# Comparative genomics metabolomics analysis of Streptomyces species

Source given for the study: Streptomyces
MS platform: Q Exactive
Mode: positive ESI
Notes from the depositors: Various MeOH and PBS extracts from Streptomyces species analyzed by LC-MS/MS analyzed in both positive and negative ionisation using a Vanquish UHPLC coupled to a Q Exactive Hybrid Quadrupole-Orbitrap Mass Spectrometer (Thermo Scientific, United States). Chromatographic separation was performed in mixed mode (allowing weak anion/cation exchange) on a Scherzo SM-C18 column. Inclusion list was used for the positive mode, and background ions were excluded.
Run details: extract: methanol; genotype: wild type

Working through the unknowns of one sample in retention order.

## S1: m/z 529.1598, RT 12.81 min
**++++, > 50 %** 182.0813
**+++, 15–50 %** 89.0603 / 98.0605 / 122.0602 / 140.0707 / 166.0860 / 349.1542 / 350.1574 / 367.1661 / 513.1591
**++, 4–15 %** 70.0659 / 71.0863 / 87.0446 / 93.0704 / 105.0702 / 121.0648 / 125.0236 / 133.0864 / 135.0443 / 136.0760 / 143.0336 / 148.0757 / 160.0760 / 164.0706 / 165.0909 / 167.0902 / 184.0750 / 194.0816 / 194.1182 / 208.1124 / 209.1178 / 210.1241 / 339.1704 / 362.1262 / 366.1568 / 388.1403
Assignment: By mass alone: 148.0757 C9H10NO+, 140.0707 C7H10NO2+, 136.0760 C8H10NO+, 133.0864 C6H13O3+, 125.0236 C6H5O3+, 122.0602 C7H8NO+, 121.0648 C8H9O+, 105.0702 C8H9+, 98.0605 C5H8NO+, 93.0704 C7H9+, 89.0603 C4H9O2+, 87.0446 C4H7O2+.

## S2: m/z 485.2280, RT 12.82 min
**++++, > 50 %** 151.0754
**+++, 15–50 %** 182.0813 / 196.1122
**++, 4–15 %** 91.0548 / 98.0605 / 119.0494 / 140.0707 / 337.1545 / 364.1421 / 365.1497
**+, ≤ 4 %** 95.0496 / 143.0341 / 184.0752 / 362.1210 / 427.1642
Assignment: Ranked ion formulas (unconfirmed): C26H33N2O7+ (84% of fragment height). The first would be C26H32N2O7 as [M+H]+. Under C26H33N2O7+: assigned ions: 365.1497 C21H21N2O4+, 337.1545 C20H21N2O3+, 196.1122 C14H14N+, 182.0813 C9H12NO3+, 151.0754 C9H11O2+, 140.0707 C7H10NO2+, 119.0494 C8H7O+, 98.0605 C5H8NO+, 91.0548 C7H7+.

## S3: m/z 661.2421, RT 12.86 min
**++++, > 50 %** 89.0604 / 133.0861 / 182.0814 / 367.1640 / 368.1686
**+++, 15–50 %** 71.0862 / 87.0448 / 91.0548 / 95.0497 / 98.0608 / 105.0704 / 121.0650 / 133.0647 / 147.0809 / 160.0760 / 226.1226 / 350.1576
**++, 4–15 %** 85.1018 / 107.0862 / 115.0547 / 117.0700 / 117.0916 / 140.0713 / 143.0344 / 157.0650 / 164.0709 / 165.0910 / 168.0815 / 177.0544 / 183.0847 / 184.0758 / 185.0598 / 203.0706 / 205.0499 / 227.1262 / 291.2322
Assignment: By mass alone: 168.0815 C12H10N+, 143.0344 C6H7O4+, 140.0713 C7H10NO2+, 133.0861 C6H13O3+, 133.0647 C9H9O+, 121.0650 C8H9O+, 117.0916 C6H13O2+, 117.0700 C9H9+, 115.0547 C9H7+, 107.0862 C8H11+, 105.0704 C8H9+, 95.0497 C6H7O+, 91.0548 C7H7+, 89.0604 C4H9O2+, 85.1018 C6H13+. Ranked ion formulas (unconfirmed): C32H41N2O11S+ (85% of fragment height).

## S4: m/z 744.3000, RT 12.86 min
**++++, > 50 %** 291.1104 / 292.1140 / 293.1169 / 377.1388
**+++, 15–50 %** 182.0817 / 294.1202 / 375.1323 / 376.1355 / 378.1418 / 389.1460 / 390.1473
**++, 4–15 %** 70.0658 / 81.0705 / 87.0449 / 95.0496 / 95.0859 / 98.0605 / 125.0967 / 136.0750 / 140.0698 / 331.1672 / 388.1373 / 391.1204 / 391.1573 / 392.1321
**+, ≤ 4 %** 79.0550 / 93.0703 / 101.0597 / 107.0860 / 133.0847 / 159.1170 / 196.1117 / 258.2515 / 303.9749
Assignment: By mass alone: 98.0605 C5H8NO+, 95.0859 C7H11+, 95.0496 C6H7O+, 81.0705 C6H9+.

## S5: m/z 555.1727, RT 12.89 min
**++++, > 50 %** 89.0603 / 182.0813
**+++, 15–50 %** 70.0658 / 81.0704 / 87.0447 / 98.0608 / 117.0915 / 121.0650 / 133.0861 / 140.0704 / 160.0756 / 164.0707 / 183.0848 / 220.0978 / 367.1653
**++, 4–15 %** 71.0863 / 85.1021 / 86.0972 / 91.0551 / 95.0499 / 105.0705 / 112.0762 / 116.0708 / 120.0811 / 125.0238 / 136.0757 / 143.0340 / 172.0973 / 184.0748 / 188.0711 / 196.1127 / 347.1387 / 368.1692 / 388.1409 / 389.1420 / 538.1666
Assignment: By mass alone: 172.0973 C8H14NO3+, 160.0756 C10H10NO+, 143.0340 C6H7O4+, 136.0757 C8H10NO+, 133.0861 C6H13O3+, 125.0238 C6H5O3+, 121.0650 C8H9O+, 120.0811 C8H10N+, 117.0915 C6H13O2+, 116.0708 C5H10NO2+, 112.0762 C6H10NO+, 105.0705 C8H9+, 89.0603 C4H9O2+, 87.0447 C4H7O2+, 81.0704 C6H9+.

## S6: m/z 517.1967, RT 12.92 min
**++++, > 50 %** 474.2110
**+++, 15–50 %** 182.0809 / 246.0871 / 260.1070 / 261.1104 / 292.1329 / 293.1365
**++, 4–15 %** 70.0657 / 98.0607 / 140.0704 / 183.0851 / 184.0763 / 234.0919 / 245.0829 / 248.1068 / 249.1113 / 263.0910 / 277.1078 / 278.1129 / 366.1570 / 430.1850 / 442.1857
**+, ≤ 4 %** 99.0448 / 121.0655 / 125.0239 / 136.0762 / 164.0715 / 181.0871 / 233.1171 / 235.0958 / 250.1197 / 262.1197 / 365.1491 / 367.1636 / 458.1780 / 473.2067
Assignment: By mass alone: 98.0607 C5H8NO+, 70.0657 C4H8N+.

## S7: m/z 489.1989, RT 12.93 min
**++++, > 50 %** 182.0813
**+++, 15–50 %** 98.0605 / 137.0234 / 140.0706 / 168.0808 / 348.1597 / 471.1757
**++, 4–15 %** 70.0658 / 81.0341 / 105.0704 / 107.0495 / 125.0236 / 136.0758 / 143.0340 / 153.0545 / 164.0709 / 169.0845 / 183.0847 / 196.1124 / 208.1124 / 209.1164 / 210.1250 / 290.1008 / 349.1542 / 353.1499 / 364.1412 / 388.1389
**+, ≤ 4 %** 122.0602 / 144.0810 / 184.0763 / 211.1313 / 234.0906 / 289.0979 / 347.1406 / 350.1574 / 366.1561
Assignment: By mass alone: 153.0545 C8H9O3+, 143.0340 C6H7O4+, 140.0706 C7H10NO2+, 136.0758 C8H10NO+, 125.0236 C6H5O3+, 107.0495 C7H7O+, 98.0605 C5H8NO+, 81.0341 C5H5O+.

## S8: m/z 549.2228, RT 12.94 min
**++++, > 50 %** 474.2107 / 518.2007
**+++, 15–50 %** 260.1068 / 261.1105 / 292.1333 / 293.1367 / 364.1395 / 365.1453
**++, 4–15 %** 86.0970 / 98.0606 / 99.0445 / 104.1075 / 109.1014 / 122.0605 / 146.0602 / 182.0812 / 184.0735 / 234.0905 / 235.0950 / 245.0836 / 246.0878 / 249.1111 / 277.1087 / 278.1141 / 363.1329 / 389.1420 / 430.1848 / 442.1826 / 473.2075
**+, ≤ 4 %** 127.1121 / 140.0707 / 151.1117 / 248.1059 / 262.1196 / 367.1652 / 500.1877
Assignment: By mass alone: 122.0605 C7H8NO+, 109.1014 C8H13+, 104.1075 C5H14NO+, 86.0970 C5H12N+.

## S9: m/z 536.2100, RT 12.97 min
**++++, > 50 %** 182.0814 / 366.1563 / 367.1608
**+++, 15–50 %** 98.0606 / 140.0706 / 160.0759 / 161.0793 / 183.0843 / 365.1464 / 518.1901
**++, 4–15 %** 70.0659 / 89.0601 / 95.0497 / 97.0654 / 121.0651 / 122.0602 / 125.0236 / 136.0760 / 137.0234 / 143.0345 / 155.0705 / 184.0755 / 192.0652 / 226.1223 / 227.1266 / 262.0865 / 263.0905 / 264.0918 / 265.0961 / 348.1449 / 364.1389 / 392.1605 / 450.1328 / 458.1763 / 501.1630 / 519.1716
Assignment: By mass alone: 155.0705 C8H11O3+, 140.0706 C7H10NO2+, 137.0234 C7H5O3+, 136.0760 C8H10NO+, 125.0236 C6H5O3+, 122.0602 C7H8NO+, 121.0651 C8H9O+, 98.0606 C5H8NO+, 97.0654 C6H9O+, 95.0497 C6H7O+, 89.0601 C4H9O2+.

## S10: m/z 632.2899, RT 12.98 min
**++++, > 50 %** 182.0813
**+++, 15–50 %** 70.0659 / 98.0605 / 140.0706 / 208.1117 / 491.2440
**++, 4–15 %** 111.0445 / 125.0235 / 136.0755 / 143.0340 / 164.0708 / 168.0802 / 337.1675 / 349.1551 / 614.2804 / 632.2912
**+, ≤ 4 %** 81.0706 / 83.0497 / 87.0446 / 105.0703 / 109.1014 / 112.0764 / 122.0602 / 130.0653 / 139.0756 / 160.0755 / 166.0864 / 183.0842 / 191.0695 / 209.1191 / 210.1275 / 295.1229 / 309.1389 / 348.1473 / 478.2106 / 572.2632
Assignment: By mass alone: 143.0340 C6H7O4+, 140.0706 C7H10NO2+, 136.0755 C8H10NO+, 125.0235 C6H5O3+, 98.0605 C5H8NO+.

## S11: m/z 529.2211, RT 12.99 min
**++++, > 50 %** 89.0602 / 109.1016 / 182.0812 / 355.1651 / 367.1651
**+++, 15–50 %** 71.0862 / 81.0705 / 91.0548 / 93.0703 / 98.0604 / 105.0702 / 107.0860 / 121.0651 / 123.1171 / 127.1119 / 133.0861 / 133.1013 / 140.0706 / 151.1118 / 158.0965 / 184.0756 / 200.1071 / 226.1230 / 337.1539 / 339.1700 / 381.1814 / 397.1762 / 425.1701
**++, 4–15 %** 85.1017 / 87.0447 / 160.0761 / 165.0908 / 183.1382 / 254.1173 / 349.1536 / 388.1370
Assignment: By mass alone: 158.0965 C11H12N+, 151.1118 C10H15O+, 140.0706 C7H10NO2+, 133.1013 C10H13+, 133.0861 C6H13O3+, 127.1119 C8H15O+, 123.1171 C9H15+, 121.0651 C8H9O+, 109.1016 C8H13+, 107.0860 C8H11+, 105.0702 C8H9+, 98.0604 C5H8NO+, 93.0703 C7H9+, 91.0548 C7H7+, 89.0602 C4H9O2+, 87.0447 C4H7O2+, 85.1017 C6H13+, 81.0705 C6H9+.

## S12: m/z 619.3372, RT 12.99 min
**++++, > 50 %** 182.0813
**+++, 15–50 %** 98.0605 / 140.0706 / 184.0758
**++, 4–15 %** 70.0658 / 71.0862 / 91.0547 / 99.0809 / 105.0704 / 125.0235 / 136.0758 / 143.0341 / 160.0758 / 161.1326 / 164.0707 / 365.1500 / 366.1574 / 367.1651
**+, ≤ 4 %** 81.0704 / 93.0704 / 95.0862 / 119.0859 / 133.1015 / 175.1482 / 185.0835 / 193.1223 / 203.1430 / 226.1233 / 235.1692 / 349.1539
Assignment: By mass alone: 161.1326 C12H17+, 160.0758 C10H10NO+, 143.0341 C6H7O4+, 140.0706 C7H10NO2+, 136.0758 C8H10NO+, 105.0704 C8H9+, 99.0809 C6H11O+, 98.0605 C5H8NO+. Ranked ion formulas (unconfirmed): C36H47N2O7+ (91% of fragment height).

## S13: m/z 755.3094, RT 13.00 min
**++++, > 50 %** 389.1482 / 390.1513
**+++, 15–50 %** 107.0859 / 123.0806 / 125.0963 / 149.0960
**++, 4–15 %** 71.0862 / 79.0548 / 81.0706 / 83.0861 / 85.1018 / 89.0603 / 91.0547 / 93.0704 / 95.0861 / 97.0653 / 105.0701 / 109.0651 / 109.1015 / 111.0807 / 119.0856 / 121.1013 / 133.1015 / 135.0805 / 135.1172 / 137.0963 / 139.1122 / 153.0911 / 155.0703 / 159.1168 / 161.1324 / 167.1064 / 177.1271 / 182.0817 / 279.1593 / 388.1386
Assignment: By mass alone: 159.1168 C12H15+, 149.0960 C10H13O+, 139.1122 C9H15O+, 137.0963 C9H13O+, 135.1172 C10H15+, 135.0805 C9H11O+, 133.1015 C10H13+, 125.0963 C8H13O+, 123.0806 C8H11O+, 121.1013 C9H13+, 119.0856 C9H11+, 111.0807 C7H11O+, 109.1015 C8H13+, 109.0651 C7H9O+, 107.0859 C8H11+, 105.0701 C8H9+, 97.0653 C6H9O+, 95.0861 C7H11+, 93.0704 C7H9+, 91.0547 C7H7+, 89.0603 C4H9O2+, 85.1018 C6H13+, 83.0861 C6H11+, 79.0548 C6H7+.

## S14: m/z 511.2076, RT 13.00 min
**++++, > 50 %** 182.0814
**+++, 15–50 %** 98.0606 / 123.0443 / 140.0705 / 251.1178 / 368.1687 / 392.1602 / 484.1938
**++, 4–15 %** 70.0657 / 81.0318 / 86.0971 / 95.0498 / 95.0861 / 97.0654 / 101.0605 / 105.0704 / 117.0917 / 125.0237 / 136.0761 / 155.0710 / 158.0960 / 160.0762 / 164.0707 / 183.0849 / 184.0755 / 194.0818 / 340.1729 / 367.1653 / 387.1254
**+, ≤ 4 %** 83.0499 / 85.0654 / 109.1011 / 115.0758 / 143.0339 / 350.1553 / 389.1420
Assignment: By mass alone: 140.0705 C7H10NO2+, 136.0761 C8H10NO+, 125.0237 C6H5O3+, 123.0443 C7H7O2+, 117.0917 C6H13O2+, 105.0704 C8H9+, 98.0606 C5H8NO+, 97.0654 C6H9O+, 95.0861 C7H11+, 95.0498 C6H7O+, 86.0971 C5H12N+, 70.0657 C4H8N+.

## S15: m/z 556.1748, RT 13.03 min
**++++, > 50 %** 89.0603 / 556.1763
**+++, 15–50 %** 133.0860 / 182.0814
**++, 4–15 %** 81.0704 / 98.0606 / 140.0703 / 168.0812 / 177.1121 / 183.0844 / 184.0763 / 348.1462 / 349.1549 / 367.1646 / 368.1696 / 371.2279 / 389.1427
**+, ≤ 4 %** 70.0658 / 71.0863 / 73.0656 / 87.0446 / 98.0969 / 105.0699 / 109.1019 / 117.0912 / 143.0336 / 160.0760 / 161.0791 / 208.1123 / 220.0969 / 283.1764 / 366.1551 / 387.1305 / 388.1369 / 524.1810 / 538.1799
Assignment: By mass alone: 133.0860 C6H13O3+, 98.0606 C5H8NO+, 89.0603 C4H9O2+, 81.0704 C6H9+.

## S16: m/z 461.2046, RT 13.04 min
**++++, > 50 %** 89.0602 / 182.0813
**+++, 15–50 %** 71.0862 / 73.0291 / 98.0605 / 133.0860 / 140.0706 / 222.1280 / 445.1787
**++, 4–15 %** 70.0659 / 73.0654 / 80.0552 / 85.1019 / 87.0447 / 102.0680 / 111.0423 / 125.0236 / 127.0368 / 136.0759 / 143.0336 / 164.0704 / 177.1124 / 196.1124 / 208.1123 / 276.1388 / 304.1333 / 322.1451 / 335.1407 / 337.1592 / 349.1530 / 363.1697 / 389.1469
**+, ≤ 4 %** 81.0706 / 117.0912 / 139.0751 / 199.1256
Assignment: By mass alone: 140.0706 C7H10NO2+, 136.0759 C8H10NO+, 133.0860 C6H13O3+, 125.0236 C6H5O3+, 98.0605 C5H8NO+, 89.0602 C4H9O2+, 87.0447 C4H7O2+. Ranked ion formulas (unconfirmed): C20H34N2O8P+ (64% of fragment height); C25H30N2NaO5+ (71% of fragment height).
